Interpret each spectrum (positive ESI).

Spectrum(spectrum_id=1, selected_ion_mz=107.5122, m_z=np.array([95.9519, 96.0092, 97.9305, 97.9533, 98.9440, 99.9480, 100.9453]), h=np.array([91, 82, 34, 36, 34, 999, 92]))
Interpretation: Likely inorganic or metal-containing ion. RT = 487 s

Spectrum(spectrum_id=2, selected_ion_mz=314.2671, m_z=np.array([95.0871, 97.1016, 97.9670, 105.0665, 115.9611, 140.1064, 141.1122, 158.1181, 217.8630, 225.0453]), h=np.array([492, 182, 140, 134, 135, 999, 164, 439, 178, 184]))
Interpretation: Ion formula probably C18H36NO3+. RT = 501 s.
Peak formulas, by exact mass: m/z 158.1181 C8H16NO2+; m/z 140.1064 C8H14NO+; m/z 97.1016 C7H13+; m/z 95.0871 C7H11+

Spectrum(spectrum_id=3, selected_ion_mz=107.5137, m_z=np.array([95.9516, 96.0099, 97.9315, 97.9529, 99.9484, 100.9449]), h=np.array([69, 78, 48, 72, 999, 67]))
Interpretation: Likely inorganic or metal-containing ion. RT = 515 s

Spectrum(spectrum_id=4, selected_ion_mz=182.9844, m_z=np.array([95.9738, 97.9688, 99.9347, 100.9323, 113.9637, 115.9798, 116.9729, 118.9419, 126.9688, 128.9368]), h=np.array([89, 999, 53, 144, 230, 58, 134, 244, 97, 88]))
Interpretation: Likely inorganic or metal-containing ion. RT = 521 s

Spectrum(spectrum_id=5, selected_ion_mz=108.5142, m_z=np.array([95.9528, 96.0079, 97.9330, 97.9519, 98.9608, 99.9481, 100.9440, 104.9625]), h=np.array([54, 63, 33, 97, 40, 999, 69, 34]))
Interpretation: Likely inorganic or metal-containing ion. RT = 527 s

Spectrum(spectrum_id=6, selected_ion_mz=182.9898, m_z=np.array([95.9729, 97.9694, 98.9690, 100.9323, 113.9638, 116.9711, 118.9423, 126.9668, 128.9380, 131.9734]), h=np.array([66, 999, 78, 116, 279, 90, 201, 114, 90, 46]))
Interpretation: Likely inorganic or metal-containing ion. RT = 534 s

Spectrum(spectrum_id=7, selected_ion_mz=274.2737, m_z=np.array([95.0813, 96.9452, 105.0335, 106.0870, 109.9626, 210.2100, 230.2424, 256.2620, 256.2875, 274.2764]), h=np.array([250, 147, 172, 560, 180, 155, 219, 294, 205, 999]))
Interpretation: Ion formula probably C16H36NO2+. Much of the strong signal is not assigned to this ion. RT = 534 s

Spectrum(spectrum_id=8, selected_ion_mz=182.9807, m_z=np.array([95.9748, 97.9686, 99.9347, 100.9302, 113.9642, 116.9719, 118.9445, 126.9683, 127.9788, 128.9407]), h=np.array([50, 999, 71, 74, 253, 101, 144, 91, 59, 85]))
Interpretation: Likely inorganic or metal-containing ion. RT = 550 s

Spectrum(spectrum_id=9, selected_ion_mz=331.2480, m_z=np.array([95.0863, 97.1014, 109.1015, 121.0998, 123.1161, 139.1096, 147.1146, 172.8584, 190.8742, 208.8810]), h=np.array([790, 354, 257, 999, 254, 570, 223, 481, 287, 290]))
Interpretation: Ion formula probably C18H35O5+. A better scan would help confirm this. Much of the strong signal is not assigned to this ion. RT = 550 s

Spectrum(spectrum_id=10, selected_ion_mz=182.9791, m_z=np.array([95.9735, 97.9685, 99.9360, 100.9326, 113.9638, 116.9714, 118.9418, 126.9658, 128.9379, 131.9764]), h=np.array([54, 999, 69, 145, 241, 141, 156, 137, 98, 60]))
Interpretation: Likely inorganic or metal-containing ion. RT = 553 s

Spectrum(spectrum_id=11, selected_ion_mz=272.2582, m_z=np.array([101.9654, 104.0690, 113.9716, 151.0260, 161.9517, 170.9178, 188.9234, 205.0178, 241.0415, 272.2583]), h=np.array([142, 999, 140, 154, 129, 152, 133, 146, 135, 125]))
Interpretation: Ion formula probably C16H34NO2+. Much of the strong signal is not assigned to this ion. RT = 556 s

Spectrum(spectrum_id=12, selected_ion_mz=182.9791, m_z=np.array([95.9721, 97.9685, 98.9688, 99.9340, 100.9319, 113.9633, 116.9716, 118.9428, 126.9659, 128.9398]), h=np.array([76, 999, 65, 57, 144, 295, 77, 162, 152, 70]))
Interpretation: Likely inorganic or metal-containing ion. RT = 565 s

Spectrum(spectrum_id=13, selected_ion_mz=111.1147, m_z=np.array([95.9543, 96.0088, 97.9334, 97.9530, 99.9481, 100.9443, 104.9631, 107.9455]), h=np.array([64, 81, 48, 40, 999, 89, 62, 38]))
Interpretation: Likely inorganic or metal-containing ion. RT = 574 s

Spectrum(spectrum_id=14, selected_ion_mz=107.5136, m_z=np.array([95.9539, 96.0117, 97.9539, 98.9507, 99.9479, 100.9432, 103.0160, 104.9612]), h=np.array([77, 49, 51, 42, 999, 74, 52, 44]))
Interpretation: Likely inorganic or metal-containing ion. RT = 583 s

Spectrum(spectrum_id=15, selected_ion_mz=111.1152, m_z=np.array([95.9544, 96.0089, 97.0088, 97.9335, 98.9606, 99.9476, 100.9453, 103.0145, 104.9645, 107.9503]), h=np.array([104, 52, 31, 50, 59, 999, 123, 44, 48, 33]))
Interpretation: Likely inorganic or metal-containing ion. RT = 591 s

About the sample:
Source: Penicillium solitum
Acquired on: compact
Preparation in this study: Cultures grown on Cheese Curd Agar, extracted with acetonitrile, analysed by LC-MS/MS on a Bruker compact instrument.
Sample metadata: medium: Cheese Curd Agar; genotype: wild type; method: LC-MS/MS, Bruker compact; extract: acetonitrile
Dataset: 20200304 WT laeA P.solitum extracts
